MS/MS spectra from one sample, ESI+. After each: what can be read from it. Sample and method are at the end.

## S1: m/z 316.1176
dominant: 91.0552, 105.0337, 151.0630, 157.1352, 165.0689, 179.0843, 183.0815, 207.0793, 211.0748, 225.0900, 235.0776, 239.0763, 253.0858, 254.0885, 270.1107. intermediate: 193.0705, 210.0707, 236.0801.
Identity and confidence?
Ion C17H18NO5+, likely [M+H]+ of C17H17NO5; structure open. A better scan would help confirm this. Confidence 0.79. Retention time: 277 s.
Peak formulas, by exact mass: 270.1107 C16H16NO3+ (CH2O2 lost); 253.0858 C16H13O3+ (CH5NO2 lost); 225.0900 C15H13O2+ (C2H5NO3 lost); 211.0748 C14H11O2+; 207.0793 C15H11O+; 183.0815 C13H11O+; 179.0843 C14H11+; 165.0689 C13H9+; 151.0630 C8H9NO2+•; 105.0337 C7H5O+; 91.0552 C7H7+

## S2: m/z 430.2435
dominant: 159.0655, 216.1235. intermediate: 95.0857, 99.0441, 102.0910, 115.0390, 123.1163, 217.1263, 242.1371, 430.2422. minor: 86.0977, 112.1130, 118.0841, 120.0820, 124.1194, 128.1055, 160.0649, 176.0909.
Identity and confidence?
[M+H]+ of C21H35NO8, probably COC(=O)CCC(=O)OCCN1C(C)(C)CC(OC(=O)CCC(=O)OC)CC1(C)C. Class: Carboxylic acids and derivatives. Confidence 0.76. Retention time: 305 s.
Structure candidates for C21H35NO8 [M+H]+, most likely first: 76% COC(=O)CCC(=O)OCCN1C(C)(C)CC(OC(=O)CCC(=O)OC)CC1(C)C; 24% other
Peak formulas, by exact mass: 430.2422 C21H36NO8+ (precursor); 242.1371 C12H20NO4+; 216.1235 C10H18NO4+; 159.0655 C7H11O4+ from *CCOC(=O)CCC(=O)OC; 123.1163 C9H15+; 115.0390 C5H7O3+ from *C(=O)CCC(=O)OC; 102.0910 C5H12NO+; 99.0441 C5H7O2+; 95.0857 C7H11+

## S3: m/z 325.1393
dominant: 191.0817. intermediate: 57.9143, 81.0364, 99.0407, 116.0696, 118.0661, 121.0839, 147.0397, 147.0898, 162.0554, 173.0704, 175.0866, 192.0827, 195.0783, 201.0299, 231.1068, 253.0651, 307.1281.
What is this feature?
Ion C15H21N2O6+, likely [M+H]+ of C15H20N2O6; structure open. Confidence 0.80. Retention time: 264 s.
Structure candidates for C15H20N2O6 [M+H]+, most likely first: 45% Quinoxalinedione + 2Methyl +, Cc1cc2[nH]c(=O)c(=O)n(CC(O)C(O)C(O)CO)c2cc1C; 10% Cc1cc2[nH]c(=O)c(=O)n(C(O)C(O)C(O)CCO)c2cc1C (in silico); 45% other
Peak formulas, by exact mass: 307.1281 C15H19N2O5+ (H2O lost); 191.0817 C10H11N2O2+; 175.0866 C10H11N2O+; 173.0704 C10H9N2O+; 162.0554 C9H8NO2+; 147.0397 C4H7N2O4+; 118.0661 C8H8N+; 116.0696 C5H10NO2+

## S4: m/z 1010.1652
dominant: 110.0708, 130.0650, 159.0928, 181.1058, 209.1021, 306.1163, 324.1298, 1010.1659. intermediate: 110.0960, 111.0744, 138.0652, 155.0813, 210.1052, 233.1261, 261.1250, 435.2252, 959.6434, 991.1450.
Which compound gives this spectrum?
Small ions: 130.0650 C9H8N+, 110.0960 C7H12N+, 110.0708 C5H8N3+. Formula: undetermined. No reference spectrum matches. Retention time: 321 s.

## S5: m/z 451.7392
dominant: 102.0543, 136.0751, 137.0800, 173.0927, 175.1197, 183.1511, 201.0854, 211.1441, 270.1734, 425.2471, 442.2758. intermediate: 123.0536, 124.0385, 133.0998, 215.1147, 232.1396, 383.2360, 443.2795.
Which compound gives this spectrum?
Small ions: 102.0543 C4H8NO2+. Formula: undetermined. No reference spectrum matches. Retention time: 265 s.

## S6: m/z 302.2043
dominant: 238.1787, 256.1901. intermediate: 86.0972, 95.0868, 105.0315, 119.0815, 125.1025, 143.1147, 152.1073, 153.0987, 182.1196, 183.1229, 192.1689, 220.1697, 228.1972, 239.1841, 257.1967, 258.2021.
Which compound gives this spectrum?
Small ions: 86.0972 C5H12N+. Formula: undetermined. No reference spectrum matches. Retention time: 285 s.

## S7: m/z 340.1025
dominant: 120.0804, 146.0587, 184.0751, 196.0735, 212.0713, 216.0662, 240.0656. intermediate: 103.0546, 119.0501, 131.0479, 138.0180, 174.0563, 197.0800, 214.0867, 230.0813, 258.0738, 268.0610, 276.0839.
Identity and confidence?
Small ions: 120.0804 C8H10N+, 103.0546 C8H7+. Formula: undetermined. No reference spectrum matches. Retention time: 276 s.

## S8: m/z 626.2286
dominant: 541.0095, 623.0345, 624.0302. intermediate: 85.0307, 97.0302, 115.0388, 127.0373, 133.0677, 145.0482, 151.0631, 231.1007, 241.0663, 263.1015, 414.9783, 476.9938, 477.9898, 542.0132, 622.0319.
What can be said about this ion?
Ion formula probably C25H40NO17+. Some main peaks are unassigned, so the spectrum may be mixed. Retention time: 256 s.

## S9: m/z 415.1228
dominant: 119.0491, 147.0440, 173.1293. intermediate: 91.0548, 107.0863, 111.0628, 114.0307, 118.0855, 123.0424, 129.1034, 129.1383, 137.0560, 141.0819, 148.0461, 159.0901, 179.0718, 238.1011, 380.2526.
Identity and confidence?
Small ions: 129.1383 C7H17N2+, 118.0855 C5H12NO2+, 107.0863 C8H11+, 91.0548 C7H7+. Formula: undetermined. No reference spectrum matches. Retention time: 275 s.

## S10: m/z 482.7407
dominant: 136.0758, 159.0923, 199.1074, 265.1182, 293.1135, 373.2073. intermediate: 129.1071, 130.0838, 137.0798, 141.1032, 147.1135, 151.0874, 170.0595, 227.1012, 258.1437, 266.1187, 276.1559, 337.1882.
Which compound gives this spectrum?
Small ions: 141.1032 C7H13N2O+. Formula: undetermined. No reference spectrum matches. Retention time: 303 s.

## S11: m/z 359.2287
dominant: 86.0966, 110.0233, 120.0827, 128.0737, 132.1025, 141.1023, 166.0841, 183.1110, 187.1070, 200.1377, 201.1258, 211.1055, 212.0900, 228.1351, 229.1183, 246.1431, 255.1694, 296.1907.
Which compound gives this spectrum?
[M+H]+ of C16H30N4O5; a weak lead is Leu-Asn-Ile, CCC(C)C(NC(=O)C(CC(N)=O)NC(=O)C(N)CC(C)C)C(=O)O or something close to it. Confidence 0.51. Retention time: 278 s.
Structure candidates for C16H30N4O5 [M+H]+, most likely first: 10% Leu-Asn-Ile, CCC(C)C(NC(=O)C(CC(N)=O)NC(=O)C(N)CC(C)C)C(=O)O; 7% Ile-Asn-Leu, CCC(C)C(N)C(=O)NC(CC(N)=O)C(=O)NC(CC(C)C)C(=O)O; 5% Ile-Asn-Ile, CCC(C)C(N)C(=O)NC(CC(N)=O)C(=O)NC(C(=O)O)C(C)CC; 78% other
Peak formulas, by exact mass: 255.1694 C13H23N2O3+; 246.1431 C10H20N3O4+; 229.1183 C10H17N2O4+; 228.1351 C10H18N3O3+; 212.0900 C8H12N4O3+•; 187.1070 C8H15N2O3+; 141.1023 C7H13N2O+; 132.1025 C6H14NO2+; 110.0233 C5H4NO2+; 86.0966 C5H12N+

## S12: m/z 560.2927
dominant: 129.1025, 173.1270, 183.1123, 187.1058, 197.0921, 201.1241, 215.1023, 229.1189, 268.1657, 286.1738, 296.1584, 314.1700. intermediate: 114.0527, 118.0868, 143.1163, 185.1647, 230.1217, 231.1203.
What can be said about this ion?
Ion formula probably C24H42N5O10+. The call may need more than this one scan. Confidence 0.52. Retention time: 287 s.
Peak formulas, by exact mass: 314.1700 C14H24N3O5+; 296.1584 C14H22N3O4+; 286.1738 C8H24N5O6+; 268.1657 C13H22N3O3+; 229.1189 C10H17N2O4+; 215.1023 C9H15N2O4+; 201.1241 C9H17N2O3+; 197.0921 C9H13N2O3+; 185.1647 C10H21N2O+; 183.1123 C9H15N2O2+; 129.1025 C6H13N2O+; 118.0868 C5H12NO2+

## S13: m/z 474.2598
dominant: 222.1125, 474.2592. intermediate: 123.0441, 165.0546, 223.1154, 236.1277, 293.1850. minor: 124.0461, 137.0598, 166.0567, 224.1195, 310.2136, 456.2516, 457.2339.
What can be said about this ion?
[M+H]+ of C25H35N3O6, probably Di-dihydrocaffeoyl spermidine, O=C(CCc1ccc(O)c(O)c1)NCCCCNCCCNC(=O)CCc1ccc(O)c(O)c1. Class: Phenols. Confidence 0.80. Retention time: 263 s.
Structure candidates for C25H35N3O6 [M+H]+, most likely first: 80% Di-dihydrocaffeoyl spermidine, O=C(CCc1ccc(O)c(O)c1)NCCCCNCCCNC(=O)CCc1ccc(O)c(O)c1; 6% NCCCCN(CCCNC(=O)CCc1ccc(O)c(O)c1)C(=O)CCc1ccc(O)c(O)c1; 3% NCCCNCCCCN(C(=O)CCc1ccc(O)c(O)c1)C(=O)CCc1ccc(O)c(O)c1; 3% NCCCN(CCCCNC(=O)CCc1ccc(O)c(O)c1)C(=O)CCc1ccc(O)c(O)c1; 8% other
Peak formulas, by exact mass: 474.2592 C25H36N3O6+ (precursor); 293.1850 C16H25N2O3+; 236.1277 C13H18NO3+ from *CCCCNC(=O)CCc1ccc(O)c(O)c1; 222.1125 C12H16NO3+ from *CCCNC(=O)CCc1ccc(O)c(O)c1; 165.0546 C9H9O3+ from *C(=O)CCc1ccc(O)c(O)c1; 123.0441 C7H7O2+ from *Cc1ccc(O)c(O)c1

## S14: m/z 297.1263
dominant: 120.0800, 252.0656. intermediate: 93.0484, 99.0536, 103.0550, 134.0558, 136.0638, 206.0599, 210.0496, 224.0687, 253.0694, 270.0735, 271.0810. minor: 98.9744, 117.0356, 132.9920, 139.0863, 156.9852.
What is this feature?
Ion formula probably C14H21N2O3S+. A better scan would help confirm this. Some main peaks are unassigned, so the spectrum may be mixed. Retention time: 257 s.

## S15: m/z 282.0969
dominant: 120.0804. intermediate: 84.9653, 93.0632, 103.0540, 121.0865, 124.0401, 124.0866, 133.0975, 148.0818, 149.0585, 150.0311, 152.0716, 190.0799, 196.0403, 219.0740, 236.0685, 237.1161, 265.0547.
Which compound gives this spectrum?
Candidate ion formulas, none certain: C13H16NO6+ 0.87. Top candidate: [M+H]+ of C13H15NO6. Under C13H16NO6+: fragment formulas: 149.0585 C9H9O2+, 124.0401 C6H6NO2+, 120.0804 C8H10N+, 103.0540 C8H7+. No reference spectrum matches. Retention time: 264 s.

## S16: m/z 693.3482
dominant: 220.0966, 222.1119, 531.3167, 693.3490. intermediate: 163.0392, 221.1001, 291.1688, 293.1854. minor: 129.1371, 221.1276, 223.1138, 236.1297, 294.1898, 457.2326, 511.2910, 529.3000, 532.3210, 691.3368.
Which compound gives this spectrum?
[M+H]+ of C37H48N4O9, probably O=C(C=Cc1ccc(O)c(O)c1)NCCCN(CCCCNCCCNC(=O)CCc1ccc(O)c(O)c1)C(=O)CCc1ccc(O)c(O)c1. Class: Phenols. Confidence 0.71. Retention time: 297 s.
Structure candidates for C37H48N4O9 [M+H]+, most likely first: 71% O=C(C=Cc1ccc(O)c(O)c1)NCCCN(CCCCNCCCNC(=O)CCc1ccc(O)c(O)c1)C(=O)CCc1ccc(O)c(O)c1; 29% other
Peak formulas, by exact mass: 693.3490 C37H49N4O9+ (precursor); 531.3167 C28H43N4O6+; 529.3000 C28H41N4O6+; 457.2326 C25H33N2O6+; 293.1854 C16H25N2O3+ from *CCCCNCCCNC(=O)CCc1ccc(O)c(O)c1; 291.1688 C16H23N2O3+; 222.1119 C12H16NO3+; 221.1276 C12H17N2O2+; 220.0966 C12H14NO3+; 163.0392 C9H7O3+ caffeoyl acylium

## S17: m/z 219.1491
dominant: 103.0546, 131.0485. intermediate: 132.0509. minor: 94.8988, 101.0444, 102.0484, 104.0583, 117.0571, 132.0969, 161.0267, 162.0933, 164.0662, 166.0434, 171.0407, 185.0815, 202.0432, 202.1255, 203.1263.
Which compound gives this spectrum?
Ion formula probably C13H19N2O+. The call may need more than this one scan. Confidence 0.78. Retention time: 273 s.
Structure candidates for C13H18N2O [M+H]+, most likely first: 12% Cinnamoyl putrescin, NCCCCNC(=O)C=Cc1ccccc1; 88% other
Peak formulas, by exact mass: 131.0485 C9H7O+ (C4H12N2 lost); 103.0546 C8H7+

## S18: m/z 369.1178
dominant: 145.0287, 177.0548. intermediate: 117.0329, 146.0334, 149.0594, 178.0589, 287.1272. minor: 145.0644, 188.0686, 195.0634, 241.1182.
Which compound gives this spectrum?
[M+H]+ of C17H20O9; best candidate, uncertain: 3-O-Feruloylquinic acid, COc1cc(C=CC(=O)OC2CC(O)(C(=O)O)CC(O)C2O)ccc1O. Class: Organooxygen compounds. Confidence 0.67. Retention time: 282 s.
Structure candidates for C17H20O9 [M+H]+, most likely first: 67% 3-O-Feruloylquinic acid, COc1cc(C=CC(=O)OC2CC(O)(C(=O)O)CC(O)C2O)ccc1O; 8% COc1ccc(C=CC(=O)OC2CC(O)(C(=O)O)CC(O)C2O)cc1O; 4% 4-Feruloylquinic acid, COc1cc(C=CC(=O)OC2C(O)CC(O)(C(=O)O)CC2O)ccc1O; 21% other
Peak formulas, by exact mass: 177.0548 C10H9O3+; 149.0594 C9H9O2+; 145.0287 C9H5O2+; 117.0329 C8H5O+

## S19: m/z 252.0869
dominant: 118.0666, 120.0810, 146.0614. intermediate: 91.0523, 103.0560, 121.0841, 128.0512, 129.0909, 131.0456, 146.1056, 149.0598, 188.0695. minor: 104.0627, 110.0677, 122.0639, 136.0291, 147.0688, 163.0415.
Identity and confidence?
Ion C12H14NO5+, likely [M+H]+ of C12H13NO5; structure open. Confidence 0.78. Retention time: 280 s.
Structure candidates for C12H13NO5 [M+H]+, most likely first: 34% n-carboxyacetyl-d-phenylalanine, O=C(O)CC(=O)NC(Cc1ccccc1)C(=O)O; 4% 2-[(2-methoxy-2-oxoacetyl)amino]-3-phenylpropanoic acid, COC(=O)C(=O)NC(Cc1ccccc1)C(=O)O (in silico); 62% other
Peak formulas, by exact mass: 188.0695 C11H10NO2+ (CH2O2 + H2O lost); 149.0598 C9H9O2+; 120.0810 C8H10N+

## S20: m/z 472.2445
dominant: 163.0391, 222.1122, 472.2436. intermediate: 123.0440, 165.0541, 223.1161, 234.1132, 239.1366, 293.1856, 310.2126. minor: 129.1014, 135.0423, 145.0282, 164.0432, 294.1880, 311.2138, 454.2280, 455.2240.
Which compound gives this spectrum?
[M+H]+ of C25H33N3O6; best candidate, uncertain: O=C(C=Cc1ccc(O)c(O)c1)NCCCCNCCCNC(=O)CCc1ccc(O)c(O)c1. Confidence 0.55. Retention time: 272 s.
Structure candidates for C25H33N3O6 [M+H]+, most likely first: 55% O=C(C=Cc1ccc(O)c(O)c1)NCCCCNCCCNC(=O)CCc1ccc(O)c(O)c1; 45% other
Peak formulas, by exact mass: 472.2436 C25H34N3O6+ (precursor); 310.2126 C16H28N3O3+; 293.1856 C16H25N2O3+; 234.1132 C13H16NO3+; 222.1122 C12H16NO3+; 165.0541 C9H9O3+; 163.0391 C9H7O3+; 123.0440 C7H7O2+

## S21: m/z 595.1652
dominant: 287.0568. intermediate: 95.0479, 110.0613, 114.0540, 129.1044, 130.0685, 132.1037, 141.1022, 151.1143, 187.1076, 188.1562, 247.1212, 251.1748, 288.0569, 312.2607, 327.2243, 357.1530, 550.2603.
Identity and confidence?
Ion formula probably C27H31O15+. A better scan would help confirm this. Some main peaks are unassigned, so the spectrum may be mixed. Retention time: 314 s.

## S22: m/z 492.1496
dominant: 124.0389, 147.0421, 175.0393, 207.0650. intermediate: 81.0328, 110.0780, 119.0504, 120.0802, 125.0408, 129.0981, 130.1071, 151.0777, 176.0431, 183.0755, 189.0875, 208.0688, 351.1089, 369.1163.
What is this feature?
Ion C23H26NO11+, likely [M+H]+ of C23H25NO11; structure open. Confidence 0.87. Retention time: 274 s.
Structure candidates for C23H25NO11 [M+H]+, most likely first: 22% COc1cc(C=CC(=O)OCC2OC(OC(=O)c3cccnc3)C(O)C(O)C2O)cc(OC)c1O (in silico); 78% other
Peak formulas, by exact mass: 369.1163 C17H21O9+; 351.1089 C17H19O8+; 207.0650 C11H11O4+; 175.0393 C10H7O3+; 124.0389 C6H6NO2+; 120.0802 C8H10N+; 81.0328 C5H5O+

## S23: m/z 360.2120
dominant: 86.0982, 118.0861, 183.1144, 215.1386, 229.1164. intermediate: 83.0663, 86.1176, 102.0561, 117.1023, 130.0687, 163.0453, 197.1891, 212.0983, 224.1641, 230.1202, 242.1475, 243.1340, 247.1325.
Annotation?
Ion formula probably C16H30N3O6+. A better scan would help confirm this. Retention time: 259 s.

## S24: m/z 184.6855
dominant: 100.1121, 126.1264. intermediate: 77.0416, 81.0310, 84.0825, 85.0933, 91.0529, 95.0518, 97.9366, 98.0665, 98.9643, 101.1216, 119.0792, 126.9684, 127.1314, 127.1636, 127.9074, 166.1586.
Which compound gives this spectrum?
Formula: undetermined. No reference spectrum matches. Retention time: 323 s.

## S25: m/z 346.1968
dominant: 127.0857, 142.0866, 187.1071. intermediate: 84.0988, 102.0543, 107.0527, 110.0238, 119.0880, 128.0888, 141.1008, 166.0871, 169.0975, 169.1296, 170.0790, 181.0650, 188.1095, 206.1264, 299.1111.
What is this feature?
Ion C15H28N3O6+, likely [M+H]+ of C15H27N3O6; structure open. A better scan would help confirm this. Confidence 0.92. Retention time: 257 s.
Peak formulas, by exact mass: 187.1071 C8H15N2O3+; 181.0650 C13H9O+; 169.0975 C8H13N2O2+; 166.0871 C9H12NO2+; 142.0866 C7H12NO2+; 127.0857 C6H11N2O+; 110.0238 C5H4NO2+; 102.0543 C4H8NO2+

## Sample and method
Organism: Solanum tuberosum
Acquired on: maXis Impact
Treatment: raw (unprocessed)
Strain: Russet Burbank
Method: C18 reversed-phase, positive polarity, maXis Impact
Flesh color: White
Material: potato tuber
Dataset: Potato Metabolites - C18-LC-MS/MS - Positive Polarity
